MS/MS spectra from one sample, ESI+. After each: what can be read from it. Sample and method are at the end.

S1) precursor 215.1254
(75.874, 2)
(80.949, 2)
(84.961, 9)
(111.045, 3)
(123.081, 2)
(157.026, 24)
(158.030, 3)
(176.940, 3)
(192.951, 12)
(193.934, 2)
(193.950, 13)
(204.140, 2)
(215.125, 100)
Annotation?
Tentative composition C9H20NaO4+. Another ion of the same compound would help confirm this. Observed at 108 s.

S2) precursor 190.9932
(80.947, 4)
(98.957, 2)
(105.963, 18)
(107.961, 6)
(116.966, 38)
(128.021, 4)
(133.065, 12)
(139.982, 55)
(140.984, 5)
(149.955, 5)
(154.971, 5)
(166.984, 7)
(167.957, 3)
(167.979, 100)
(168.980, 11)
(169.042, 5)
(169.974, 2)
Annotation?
Reads as inorganic or metal-containing ion. Confidence 0.80. Observed at 106 s.

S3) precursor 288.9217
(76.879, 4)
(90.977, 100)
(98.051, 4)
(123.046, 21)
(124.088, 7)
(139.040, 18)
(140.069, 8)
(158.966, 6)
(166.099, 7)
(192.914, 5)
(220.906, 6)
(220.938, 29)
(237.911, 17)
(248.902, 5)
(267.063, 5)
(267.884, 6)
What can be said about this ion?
Reads as inorganic or metal-containing ion. Confidence 0.65. Observed at 105 s.

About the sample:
Listed for the study as a whole: Homo sapiens, environmental samples
Acquired on: Orbitrap (Q-Exactive)
Study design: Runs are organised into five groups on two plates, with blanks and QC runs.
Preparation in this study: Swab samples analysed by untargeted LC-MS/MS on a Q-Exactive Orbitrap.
Material: swab
